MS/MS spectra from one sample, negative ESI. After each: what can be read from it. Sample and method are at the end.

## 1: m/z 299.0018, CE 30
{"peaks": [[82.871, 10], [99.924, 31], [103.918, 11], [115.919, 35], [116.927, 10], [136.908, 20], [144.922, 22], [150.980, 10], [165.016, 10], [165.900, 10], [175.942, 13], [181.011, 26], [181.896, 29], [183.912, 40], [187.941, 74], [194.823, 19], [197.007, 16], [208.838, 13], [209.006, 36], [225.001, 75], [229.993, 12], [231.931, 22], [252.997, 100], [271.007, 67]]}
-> Neutral losses: CO to 271.007, CH2O2 to 252.997, C2H2O3 to 225.001. RT = 209 s

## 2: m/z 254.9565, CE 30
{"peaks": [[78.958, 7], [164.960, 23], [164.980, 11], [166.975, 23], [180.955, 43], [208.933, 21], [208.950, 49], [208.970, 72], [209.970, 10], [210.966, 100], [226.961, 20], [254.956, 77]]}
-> Likely inorganic or metal-containing ion. (p = 0.80). RT = 199 s

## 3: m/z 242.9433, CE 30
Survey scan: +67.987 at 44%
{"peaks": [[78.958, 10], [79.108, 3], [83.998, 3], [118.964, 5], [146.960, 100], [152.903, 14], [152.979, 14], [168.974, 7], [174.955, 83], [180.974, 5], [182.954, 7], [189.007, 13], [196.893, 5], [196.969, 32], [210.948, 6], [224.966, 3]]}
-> Likely inorganic or metal-containing ion. (p = 0.80). RT = 197 s

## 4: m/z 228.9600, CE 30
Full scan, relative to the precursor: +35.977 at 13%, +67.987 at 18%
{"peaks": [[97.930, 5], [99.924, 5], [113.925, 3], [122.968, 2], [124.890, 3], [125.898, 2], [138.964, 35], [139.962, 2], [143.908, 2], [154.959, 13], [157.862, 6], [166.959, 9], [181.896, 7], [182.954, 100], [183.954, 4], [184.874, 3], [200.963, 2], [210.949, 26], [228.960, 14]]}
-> Likely inorganic or metal-containing ion. (p = 0.80). RT = 201 s

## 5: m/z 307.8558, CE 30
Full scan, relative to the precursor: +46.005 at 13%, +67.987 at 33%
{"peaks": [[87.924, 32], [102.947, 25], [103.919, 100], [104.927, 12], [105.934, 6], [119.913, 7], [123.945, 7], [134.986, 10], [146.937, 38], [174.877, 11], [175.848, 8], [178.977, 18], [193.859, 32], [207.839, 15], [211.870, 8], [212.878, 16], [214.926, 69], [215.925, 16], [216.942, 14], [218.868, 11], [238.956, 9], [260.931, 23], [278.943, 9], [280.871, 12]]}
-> Likely inorganic or metal-containing ion. (p = 0.80). RT = 197 s

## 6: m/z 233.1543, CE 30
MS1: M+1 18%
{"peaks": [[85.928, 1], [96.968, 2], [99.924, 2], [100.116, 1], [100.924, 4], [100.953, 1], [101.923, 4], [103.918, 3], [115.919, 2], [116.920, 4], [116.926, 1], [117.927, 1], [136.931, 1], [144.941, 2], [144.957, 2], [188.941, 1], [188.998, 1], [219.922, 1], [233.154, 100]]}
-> Likely inorganic or metal-containing ion. (p = 0.80). RT = 207 s

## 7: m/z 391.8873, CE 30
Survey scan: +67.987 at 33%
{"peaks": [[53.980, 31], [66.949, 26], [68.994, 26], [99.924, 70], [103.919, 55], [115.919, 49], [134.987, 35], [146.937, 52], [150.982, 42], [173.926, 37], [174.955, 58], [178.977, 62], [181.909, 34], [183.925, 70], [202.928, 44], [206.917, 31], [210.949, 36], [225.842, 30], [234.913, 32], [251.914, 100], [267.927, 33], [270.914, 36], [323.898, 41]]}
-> Likely inorganic or metal-containing ion. (p = 0.80). RT = 197 s

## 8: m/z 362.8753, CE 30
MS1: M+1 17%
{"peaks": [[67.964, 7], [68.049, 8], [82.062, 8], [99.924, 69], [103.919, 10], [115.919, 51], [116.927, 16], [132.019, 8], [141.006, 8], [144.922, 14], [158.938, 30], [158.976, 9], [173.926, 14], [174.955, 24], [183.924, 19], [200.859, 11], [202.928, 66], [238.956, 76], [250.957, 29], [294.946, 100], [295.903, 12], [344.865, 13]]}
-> Likely inorganic or metal-containing ion. (p = 0.80). RT = 209 s

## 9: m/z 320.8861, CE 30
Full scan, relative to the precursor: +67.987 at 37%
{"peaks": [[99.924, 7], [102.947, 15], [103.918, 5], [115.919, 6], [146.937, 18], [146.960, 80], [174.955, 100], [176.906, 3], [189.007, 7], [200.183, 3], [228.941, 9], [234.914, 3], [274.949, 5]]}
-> Likely inorganic or metal-containing ion. (p = 0.80). RT = 205 s

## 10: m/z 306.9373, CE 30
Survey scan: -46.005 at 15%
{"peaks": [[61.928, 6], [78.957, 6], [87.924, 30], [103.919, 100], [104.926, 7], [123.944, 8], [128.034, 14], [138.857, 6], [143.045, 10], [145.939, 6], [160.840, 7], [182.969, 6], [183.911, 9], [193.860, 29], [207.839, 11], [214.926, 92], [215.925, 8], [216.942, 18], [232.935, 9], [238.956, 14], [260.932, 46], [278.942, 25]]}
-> Likely inorganic or metal-containing ion. (p = 0.80). RT = 211 s

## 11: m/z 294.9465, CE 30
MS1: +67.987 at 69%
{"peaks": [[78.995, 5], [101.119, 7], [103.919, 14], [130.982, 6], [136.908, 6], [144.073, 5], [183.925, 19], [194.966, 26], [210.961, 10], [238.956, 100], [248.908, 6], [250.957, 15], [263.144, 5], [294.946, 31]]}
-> Likely inorganic or metal-containing ion. (p = 0.80). RT = 199 s

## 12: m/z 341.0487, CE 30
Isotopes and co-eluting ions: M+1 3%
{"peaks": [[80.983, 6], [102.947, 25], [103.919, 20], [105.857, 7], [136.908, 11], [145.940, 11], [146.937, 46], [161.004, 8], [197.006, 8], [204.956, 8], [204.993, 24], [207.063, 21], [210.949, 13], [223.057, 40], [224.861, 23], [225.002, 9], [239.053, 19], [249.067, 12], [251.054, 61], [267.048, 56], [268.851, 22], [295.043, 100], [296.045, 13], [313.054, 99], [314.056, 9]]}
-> Neutral losses: CO to 313.054, C2H2O3 to 267.048. RT = 209 s

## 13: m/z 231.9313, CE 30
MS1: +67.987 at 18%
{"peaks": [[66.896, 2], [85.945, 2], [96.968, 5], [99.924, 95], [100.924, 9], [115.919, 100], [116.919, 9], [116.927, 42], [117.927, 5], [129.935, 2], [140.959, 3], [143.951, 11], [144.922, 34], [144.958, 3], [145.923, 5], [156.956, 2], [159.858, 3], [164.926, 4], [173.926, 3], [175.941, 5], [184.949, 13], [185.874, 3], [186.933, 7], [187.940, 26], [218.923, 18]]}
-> Likely inorganic or metal-containing ion. (p = 0.80). RT = 207 s

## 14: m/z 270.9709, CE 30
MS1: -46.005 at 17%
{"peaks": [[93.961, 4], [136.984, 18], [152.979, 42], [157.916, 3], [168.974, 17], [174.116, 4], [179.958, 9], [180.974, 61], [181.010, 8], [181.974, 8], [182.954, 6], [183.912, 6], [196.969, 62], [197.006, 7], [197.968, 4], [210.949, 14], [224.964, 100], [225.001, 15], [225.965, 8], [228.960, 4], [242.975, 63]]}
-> Likely inorganic or metal-containing ion. (p = 0.80). RT = 209 s

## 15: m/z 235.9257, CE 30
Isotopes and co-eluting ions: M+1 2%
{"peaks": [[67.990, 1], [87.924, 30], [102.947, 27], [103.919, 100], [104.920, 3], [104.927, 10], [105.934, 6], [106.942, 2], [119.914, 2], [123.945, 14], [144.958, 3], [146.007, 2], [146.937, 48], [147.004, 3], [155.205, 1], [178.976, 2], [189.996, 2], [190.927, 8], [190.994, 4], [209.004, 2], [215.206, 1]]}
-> Likely inorganic or metal-containing ion. (p = 0.80). RT = 207 s

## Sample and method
Species named by the depositors: Reticulitermes speratus
Instrument: Q Exactive
Run details: tissue: Soldier midgut content; organism: Reticulitermes speratus; isolate: SMC_MT552
Repository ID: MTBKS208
